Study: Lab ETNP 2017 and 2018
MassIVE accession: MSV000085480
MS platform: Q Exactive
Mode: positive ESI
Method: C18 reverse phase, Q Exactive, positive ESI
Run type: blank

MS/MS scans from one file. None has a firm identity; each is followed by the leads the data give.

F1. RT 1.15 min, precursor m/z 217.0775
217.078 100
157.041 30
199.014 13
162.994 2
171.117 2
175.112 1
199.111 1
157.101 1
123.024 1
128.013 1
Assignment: Tentative composition C13H14OP+.

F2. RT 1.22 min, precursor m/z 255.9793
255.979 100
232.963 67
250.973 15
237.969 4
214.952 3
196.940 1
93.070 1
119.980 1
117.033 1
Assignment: Likely inorganic or metal-containing ion. Estimated probability 0.80.

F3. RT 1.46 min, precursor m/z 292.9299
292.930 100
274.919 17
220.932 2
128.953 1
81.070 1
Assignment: Likely inorganic or metal-containing ion. Estimated probability 0.65.

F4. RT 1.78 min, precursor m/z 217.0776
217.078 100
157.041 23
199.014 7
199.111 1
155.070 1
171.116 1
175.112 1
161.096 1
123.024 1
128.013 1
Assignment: Tentative composition C13H14OP+.

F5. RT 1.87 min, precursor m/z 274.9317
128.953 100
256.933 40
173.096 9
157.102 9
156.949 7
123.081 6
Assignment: Likely inorganic or metal-containing ion. Estimated probability 0.65.
